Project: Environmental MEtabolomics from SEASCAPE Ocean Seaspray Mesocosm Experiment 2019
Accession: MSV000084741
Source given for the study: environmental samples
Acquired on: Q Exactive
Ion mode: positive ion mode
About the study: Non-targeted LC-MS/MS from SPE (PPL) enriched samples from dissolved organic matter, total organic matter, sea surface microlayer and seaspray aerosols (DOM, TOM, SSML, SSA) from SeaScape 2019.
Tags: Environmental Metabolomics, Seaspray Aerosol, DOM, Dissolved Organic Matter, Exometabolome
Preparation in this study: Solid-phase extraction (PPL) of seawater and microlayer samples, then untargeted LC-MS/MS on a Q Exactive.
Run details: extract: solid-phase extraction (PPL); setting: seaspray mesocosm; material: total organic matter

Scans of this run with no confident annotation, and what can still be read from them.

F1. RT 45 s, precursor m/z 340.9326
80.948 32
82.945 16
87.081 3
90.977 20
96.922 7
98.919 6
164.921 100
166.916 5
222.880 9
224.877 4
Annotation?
Reads as inorganic or metal-containing ion.

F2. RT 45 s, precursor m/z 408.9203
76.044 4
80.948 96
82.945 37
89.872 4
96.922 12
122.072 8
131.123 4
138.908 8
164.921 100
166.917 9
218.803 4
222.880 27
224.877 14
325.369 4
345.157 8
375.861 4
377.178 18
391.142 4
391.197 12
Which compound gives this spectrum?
Reads as inorganic or metal-containing ion.

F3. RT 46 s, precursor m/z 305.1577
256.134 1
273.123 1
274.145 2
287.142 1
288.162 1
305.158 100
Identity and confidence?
Tentative composition C12H26NaO7+. This ion alone may not settle the call.

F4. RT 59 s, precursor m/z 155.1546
73.076 12 C3H9N2+ (loss of C6H10)
83.085 1 C6H11+ (loss of C3H8N2)
95.049 1
109.065 1
127.076 1
137.060 1
153.070 1
155.154 100 C9H19N2+ precursor
Best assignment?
Likely formula C9H18N2 ([M+H]+, ion C9H19N2+).
Structure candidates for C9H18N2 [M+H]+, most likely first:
  N'-cyclohexyl-N,N-dimethylmethanimidamide, CN(C)C=NC1CCCCC1 0.07
  N'-cyclohexylpropanimidamide, CCC(N)=NC1CCCCC1 0.03
  not listed 0.90

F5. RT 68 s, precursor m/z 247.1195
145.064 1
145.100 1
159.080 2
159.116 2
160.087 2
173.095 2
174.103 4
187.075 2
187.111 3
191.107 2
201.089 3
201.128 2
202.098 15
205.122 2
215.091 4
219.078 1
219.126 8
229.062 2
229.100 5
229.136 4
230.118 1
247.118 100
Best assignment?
The ion is C12H15N4O2+. A better scan would help confirm this.

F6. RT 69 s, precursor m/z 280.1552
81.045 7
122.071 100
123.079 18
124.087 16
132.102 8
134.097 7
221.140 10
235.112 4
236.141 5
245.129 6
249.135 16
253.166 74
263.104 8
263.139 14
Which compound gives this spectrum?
Tentative composition C15H22NO4+. A better scan would help confirm this.

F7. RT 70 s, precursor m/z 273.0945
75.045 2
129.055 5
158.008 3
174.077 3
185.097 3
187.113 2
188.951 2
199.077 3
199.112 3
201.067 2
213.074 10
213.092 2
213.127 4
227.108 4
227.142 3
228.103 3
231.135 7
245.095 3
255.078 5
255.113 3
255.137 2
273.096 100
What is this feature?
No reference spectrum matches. No formula scored well. Mass differences fit C2H4O2 to 213.074. Fragments with one fitting formula: 75.045 C3H7O2+.

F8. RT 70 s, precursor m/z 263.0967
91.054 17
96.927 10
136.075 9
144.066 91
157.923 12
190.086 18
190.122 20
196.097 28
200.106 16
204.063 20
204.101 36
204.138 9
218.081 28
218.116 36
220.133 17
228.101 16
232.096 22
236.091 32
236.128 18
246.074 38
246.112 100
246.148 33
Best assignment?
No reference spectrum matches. No formula scored well. Fragments with one fitting formula: 136.075 C8H10NO+.

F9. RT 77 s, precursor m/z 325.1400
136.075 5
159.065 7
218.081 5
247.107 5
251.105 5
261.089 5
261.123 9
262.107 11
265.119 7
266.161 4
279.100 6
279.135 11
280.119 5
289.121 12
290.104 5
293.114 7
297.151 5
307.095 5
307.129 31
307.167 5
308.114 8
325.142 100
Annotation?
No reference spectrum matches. No formula scored well. Mass differences fit NH3 to 308.114, H2O to 307.129, CH2O2 to 279.135, CH2O2 + H2O to 261.123. Fragments with one fitting formula: 159.065 C7H11O4+, 136.075 C8H10NO+.

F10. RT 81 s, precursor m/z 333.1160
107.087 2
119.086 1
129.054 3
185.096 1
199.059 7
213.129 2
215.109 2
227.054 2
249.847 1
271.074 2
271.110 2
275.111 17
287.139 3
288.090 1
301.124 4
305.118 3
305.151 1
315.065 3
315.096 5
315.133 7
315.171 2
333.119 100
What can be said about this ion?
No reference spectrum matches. No formula scored well. Fragments with one fitting formula: 119.086 C9H11+.

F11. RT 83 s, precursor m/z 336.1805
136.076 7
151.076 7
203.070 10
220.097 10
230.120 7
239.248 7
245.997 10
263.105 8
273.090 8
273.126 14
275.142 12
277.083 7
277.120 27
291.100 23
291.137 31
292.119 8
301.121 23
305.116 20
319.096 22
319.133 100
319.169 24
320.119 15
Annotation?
Tentative composition C18H26NO5+. This spectrum alone may not be enough to confirm it. Much of the strong signal is not assigned to this ion.

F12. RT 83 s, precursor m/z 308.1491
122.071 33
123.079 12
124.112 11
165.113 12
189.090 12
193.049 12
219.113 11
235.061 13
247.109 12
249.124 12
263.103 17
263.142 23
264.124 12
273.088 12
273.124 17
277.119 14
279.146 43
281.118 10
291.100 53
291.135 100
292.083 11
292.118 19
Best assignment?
Reads as metal adduct ion. A better scan would help confirm this.

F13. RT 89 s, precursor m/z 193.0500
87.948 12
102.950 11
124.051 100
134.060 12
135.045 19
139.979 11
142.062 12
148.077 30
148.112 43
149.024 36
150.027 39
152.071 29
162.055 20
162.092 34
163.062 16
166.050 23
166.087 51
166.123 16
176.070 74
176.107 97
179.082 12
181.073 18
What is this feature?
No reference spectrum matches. No formula scored well. Fragments with one fitting formula: 124.051 C5H6N3O+.

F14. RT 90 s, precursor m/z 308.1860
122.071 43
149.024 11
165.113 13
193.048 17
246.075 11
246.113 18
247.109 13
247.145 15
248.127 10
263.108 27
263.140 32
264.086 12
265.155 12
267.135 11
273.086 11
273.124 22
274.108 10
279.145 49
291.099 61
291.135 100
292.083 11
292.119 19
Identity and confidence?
Reads as metal adduct ion. A better scan would help confirm this.

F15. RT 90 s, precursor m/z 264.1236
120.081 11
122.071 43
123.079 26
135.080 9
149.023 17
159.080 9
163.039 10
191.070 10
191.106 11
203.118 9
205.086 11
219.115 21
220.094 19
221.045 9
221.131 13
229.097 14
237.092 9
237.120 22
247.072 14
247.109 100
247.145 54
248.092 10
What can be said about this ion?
The ion is C14H18NO4+. A better scan would help confirm this. Much of the strong signal is not assigned to this ion.

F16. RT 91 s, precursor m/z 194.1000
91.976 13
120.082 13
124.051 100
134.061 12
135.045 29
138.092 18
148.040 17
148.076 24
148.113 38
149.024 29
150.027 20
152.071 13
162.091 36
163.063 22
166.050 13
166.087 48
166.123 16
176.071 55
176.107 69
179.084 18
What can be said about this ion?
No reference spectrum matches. No formula scored well.

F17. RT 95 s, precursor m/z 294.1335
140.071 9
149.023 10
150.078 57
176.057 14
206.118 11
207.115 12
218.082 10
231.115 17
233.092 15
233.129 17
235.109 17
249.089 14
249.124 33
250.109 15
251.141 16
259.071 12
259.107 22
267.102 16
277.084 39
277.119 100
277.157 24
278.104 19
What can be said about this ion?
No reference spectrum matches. No formula scored well. Fragments with one fitting formula: 150.078 C6H8N5+, 140.071 C7H10NO2+.

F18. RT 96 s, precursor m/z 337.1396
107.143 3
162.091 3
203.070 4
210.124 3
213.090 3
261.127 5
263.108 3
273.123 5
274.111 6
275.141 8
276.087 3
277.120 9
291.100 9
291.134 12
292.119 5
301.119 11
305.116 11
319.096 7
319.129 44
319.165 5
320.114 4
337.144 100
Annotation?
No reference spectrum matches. Formula candidates: C16H21N2O6+ 0.93. Top candidate: [M+H]+ of C16H20N2O6. If C16H21N2O6+: fragments: 319.129 C16H19N2O5+, 301.119 C16H17N2O4+, 291.134 C15H19N2O4+, 276.087 C14H14NO5+, 273.123 C15H17N2O3+, 203.070 C12H11O3+, 162.091 C10H12NO+. Mass differences fit H2O to 319.129, 2 H2O to 301.119, CH2O2 to 291.134, CH2O2 + H2O to 273.123.

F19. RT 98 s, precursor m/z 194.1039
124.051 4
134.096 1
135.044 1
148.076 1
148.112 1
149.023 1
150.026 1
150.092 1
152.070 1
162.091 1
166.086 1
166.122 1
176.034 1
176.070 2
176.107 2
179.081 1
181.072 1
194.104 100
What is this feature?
Tentative composition C8H12N5O+.

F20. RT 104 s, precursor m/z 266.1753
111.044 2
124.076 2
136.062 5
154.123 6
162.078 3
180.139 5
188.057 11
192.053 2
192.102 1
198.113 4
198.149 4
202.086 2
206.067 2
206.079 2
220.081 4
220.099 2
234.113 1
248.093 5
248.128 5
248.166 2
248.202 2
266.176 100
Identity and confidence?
The ion is C15H24NO3+. A better scan would help confirm this.

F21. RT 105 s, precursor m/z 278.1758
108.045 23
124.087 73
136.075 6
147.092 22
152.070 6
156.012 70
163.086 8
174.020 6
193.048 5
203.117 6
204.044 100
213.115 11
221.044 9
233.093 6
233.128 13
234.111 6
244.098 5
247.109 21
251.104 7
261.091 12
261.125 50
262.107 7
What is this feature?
Tentative composition C16H24NO3+. Much of the strong signal is not assigned to this ion.

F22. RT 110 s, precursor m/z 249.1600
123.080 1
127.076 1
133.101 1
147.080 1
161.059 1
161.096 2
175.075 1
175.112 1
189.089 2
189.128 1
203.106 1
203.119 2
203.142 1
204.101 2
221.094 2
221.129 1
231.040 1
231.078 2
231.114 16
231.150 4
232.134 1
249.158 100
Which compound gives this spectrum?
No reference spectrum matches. No formula scored well. Mass differences fit H2O to 231.150, C2H7N to 204.101, C2H6O to 203.119. Fragments with one fitting formula: 133.101 C10H13+, 127.076 C7H11O2+.
